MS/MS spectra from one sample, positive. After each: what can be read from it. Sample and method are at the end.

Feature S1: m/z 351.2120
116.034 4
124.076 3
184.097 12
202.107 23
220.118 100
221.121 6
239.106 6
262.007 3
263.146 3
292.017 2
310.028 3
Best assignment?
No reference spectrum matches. Formula candidates: C15H31N2O7+, score 0.32. Eluted at 36 s.

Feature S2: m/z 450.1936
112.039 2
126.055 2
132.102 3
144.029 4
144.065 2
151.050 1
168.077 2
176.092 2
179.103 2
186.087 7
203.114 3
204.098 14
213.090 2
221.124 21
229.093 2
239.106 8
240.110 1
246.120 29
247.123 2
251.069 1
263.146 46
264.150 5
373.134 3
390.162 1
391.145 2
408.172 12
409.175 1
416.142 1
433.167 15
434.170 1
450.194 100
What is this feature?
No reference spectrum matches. No confident formula. Neutral losses: NH3 to 433.167. Fragments with one fitting formula: 132.102 C6H14NO2+. Eluted at 37 s.

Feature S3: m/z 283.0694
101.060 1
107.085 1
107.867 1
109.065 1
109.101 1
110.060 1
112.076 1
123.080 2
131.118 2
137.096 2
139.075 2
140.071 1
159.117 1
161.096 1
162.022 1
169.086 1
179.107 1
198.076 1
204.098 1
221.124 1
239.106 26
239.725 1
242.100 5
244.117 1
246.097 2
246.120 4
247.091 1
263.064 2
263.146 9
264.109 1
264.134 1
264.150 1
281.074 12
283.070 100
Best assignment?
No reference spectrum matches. No confident formula. Fragments with one fitting formula: 131.118 C6H15N2O+. Eluted at 39 s.

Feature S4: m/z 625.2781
176.092 10 C7H14NO4+
186.087 5 C7H12N3O3+
203.114 3
204.098 6 C7H14N3O4+
217.094 4
221.124 14 C7H17N4O4+
246.120 20 C8H16N5O4+
263.146 39 C8H19N6O4+
365.166 2
390.162 4
407.188 6
450.194 3
540.251 6 C20H38N5O12+ (loss of C2H3N3O)
565.246 3
582.273 100 C21H40N7O12+ (loss of HNCO)
583.276 16
625.279 31 precursor
Annotation?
[M+H]+ of C22H40N8O13; a weak lead is Rhodostreptomycin A, CNC1C(OC2C(OC3C(O)C(O)C(NC(=N)N)C(O)C3NC(=N)N)OC(C)C23OC(O)=NC3O)OC(CO)C(O)C1O or something close to it. Likely class: Organooxygen compounds. Confidence 0.60. Eluted at 37 s.
Chance of each structure for C22H40N8O13 [M+H]+: Rhodostreptomycin A, CNC1C(OC2C(OC3C(O)C(O)C(NC(=N)N)C(O)C3NC(=N)N)OC(C)C23OC(O)=NC3O)OC(CO)C(O)C1O, p=0.60; something else, p=0.40

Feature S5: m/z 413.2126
144.102 4 C7H14NO2+
175.119 12
176.092 2
180.102 3
198.112 28 C10H16NO3+
215.139 3
216.123 98 C10H18NO4+
217.126 6
232.118 9 C10H18NO5+
234.134 34 C10H20NO5+
238.085 3
240.086 4
251.160 4 C10H23N2O5+
257.150 4
275.160 5 C12H23N2O5+
276.075 5
283.070 6
288.108 9
301.068 4
306.118 14
312.861 3
317.170 3
324.128 2
327.018 9
341.171 4 C16H25N2O6+ (loss of H8O4)
345.027 9
359.181 3
368.044 3
372.015 5
377.192 47 C16H29N2O8+ (loss of 2 H2O)
378.176 6 C16H28NO9+ (loss of H2O + NH3)
378.196 3
395.202 34 C16H31N2O9+ (loss of H2O)
396.184 3
396.207 3
413.213 100 precursor
Identity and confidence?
Ion C16H33N2O10+, likely [M+H]+ of C16H32N2O10; structure open. Confidence 0.90. Eluted at 38 s.
Chance of each structure for C16H32N2O10 [M+H]+: O=C(CNCCCCNCC(=O)C(O)C(O)C(O)CO)C(O)C(O)C(O)CO (in silico), p=0.06; OC1COC(O)(CNCCCCNCC2(O)OCC(O)C(O)C2O)C(O)C1O (in silico), p=0.05; something else, p=0.89

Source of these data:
Organism: Mus musculus
Acquired on: Q Exactive
Study design: Primary mouse neuronal cultures were fractionated by C18 reversed-phase chromatography and the collected fractions analysed by untargeted LC-MS/MS.
Material: primary neuronal culture
Extract: methanol-water (1:1), C18 fractions
Method: Q Exactive, C18 reverse phase, ESI positive, data-dependent MS/MS
Title: Mice neuronal culture C18-collected fractions
